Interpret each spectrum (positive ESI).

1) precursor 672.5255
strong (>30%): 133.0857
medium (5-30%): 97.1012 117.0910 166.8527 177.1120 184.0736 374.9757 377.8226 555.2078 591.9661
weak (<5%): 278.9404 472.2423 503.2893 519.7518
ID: Tentatively CCCCCCCCCCCCCCOCCOCCOCCOCCOCCOCCOCCOCCOCCOCCO or a related isomer (C34H70O11, [M+NH4]+). Class: Organooxygen compounds. Eluted at 1339 s.
Fragment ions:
184.0736 C9H12O4+•
177.1120 C8H17O4+
133.0857 C6H13O3+
117.0910 C6H13O2+
97.1012 C7H13+
Structure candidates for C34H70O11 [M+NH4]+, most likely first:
CCCCCCCCCCCCCCOCCOCCOCCOCCOCCOCCOCCOCCOCCOCCO (0.33)
other (0.67)

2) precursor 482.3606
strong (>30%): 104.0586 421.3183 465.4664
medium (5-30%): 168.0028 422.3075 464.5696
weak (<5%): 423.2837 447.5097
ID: Composition C24H53NO6P+; not identified further. A better scan would help confirm this. Much of the strong signal is not assigned to this ion. Eluted at 1356 s.

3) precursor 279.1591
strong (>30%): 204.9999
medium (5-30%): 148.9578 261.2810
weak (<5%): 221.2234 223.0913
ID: Composition C16H23O4+; not identified further. A better scan would help confirm this. Much of the strong signal is not assigned to this ion. Eluted at 1344 s.

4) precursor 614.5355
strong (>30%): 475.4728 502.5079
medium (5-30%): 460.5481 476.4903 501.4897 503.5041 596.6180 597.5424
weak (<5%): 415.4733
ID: Formula candidates: C36H72NO6+, score 0.65. Top candidate: [M+NH4]+ of C36H68O6. Eluted at 1347 s.

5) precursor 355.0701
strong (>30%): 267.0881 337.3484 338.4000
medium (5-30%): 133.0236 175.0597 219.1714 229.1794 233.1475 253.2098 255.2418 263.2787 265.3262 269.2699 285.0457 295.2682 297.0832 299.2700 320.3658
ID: Reads as siloxane background ion. A better scan would help confirm this. Eluted at 1322 s.

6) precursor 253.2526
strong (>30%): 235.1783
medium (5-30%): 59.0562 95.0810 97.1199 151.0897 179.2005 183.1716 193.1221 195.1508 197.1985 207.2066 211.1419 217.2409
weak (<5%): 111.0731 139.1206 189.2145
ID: Tentative composition C17H33O+. A better scan would help confirm this. Much of the strong signal is not assigned to this ion. Eluted at 1323 s.

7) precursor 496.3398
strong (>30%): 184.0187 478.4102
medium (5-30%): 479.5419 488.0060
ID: Composition C24H51NO7P+; not identified further. A better scan would help confirm this. Much of the strong signal is not assigned to this ion. Eluted at 1320 s.

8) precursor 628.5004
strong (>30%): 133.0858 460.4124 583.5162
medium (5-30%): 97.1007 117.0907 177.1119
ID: Tentative composition C32H70NO10+. Eluted at 1353 s.
Fragment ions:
177.1119 C8H17O4+
133.0858 C6H13O3+
117.0907 C6H13O2+
97.1007 C7H13+
Structure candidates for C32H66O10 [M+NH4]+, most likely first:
CCCCCCCCCCCCCCOCCOCCOCCOCCOCCOCCOCCOCCOCCO (0.48)
other (0.52)

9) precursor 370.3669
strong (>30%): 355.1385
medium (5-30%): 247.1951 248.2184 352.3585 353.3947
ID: Tentative composition C23H48NO2+. Much of the strong signal is not assigned to this ion. Eluted at 1331 s.

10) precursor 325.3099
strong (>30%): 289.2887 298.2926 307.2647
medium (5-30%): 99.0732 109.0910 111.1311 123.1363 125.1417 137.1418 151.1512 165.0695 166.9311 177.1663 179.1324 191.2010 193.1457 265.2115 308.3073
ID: Composition C21H41O2+; not identified further. A better scan would help confirm this. Much of the strong signal is not assigned to this ion. Eluted at 1345 s.

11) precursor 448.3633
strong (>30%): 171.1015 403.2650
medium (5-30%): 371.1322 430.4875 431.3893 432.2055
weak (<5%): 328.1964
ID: Tentative composition C24H50NO6+. Eluted at 1338 s.
Fragment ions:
171.1015 C9H15O3+
Structure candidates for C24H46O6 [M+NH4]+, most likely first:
Sorbitan stearate, CCCCCCCCCCCCCCCCCC(=O)OCC(O)C1OCC(O)C1O (0.30)
9-O-(2,3-dihydroxypropyl) 1-O-dodecyl nonanedioate, CCCCCCCCCCCCOC(=O)CCCCCCCC(=O)OCC(O)CO (0.09)
other (0.61)

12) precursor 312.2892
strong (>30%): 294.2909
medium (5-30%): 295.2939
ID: Tentative composition C19H38NO2+. Much of the strong signal is not assigned to this ion. Eluted at 1326 s.

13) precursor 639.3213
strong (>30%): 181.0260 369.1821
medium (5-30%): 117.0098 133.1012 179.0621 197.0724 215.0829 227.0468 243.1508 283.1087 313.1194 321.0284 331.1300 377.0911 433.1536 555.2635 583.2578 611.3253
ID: Neutral losses: CO to 611.3253. By mass alone: 133.1012 C10H13+. Formula candidates: C33H53O8P2+, score 0.31. Eluted at 1357 s.

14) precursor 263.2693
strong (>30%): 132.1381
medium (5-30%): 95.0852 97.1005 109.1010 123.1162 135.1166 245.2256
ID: Tentative composition C14H35N2O2+. Eluted at 1320 s.
Fragment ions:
135.1166 C10H15+
132.1381 C7H18NO+
123.1162 C9H15+
109.1010 C8H13+
97.1005 C7H13+
95.0852 C7H11+

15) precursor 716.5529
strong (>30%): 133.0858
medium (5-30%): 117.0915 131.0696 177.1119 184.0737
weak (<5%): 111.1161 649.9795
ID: Tentatively CCCCCCCCCCCCCCOCCOCCOCCOCCOCCOCCOCCOCCOCCOCCOCCO or a related isomer (C36H74O12, [M+NH4]+). Class: Organooxygen compounds. Eluted at 1317 s.
Fragment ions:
184.0737 C9H12O4+•
177.1119 C8H17O4+
133.0858 C6H13O3+
131.0696 C6H11O3+
117.0915 C6H13O2+
111.1161 C8H15+
Structure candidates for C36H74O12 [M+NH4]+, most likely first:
CCCCCCCCCCCCCCOCCOCCOCCOCCOCCOCCOCCOCCOCCOCCOCCO (0.51)
other (0.49)

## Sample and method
Species: Homo sapiens
Instrument: LTQ Orbitrap Velos
Preparation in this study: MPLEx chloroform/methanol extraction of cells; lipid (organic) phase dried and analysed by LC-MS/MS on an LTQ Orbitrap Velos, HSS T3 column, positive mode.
Sample metadata: treatment: icMERS-CoV infection; method: lipidomics LC-MS/MS, positive mode, HSS T3, LTQ Orbitrap Velos; time: 48 h; material: primary lung fibroblasts
Title: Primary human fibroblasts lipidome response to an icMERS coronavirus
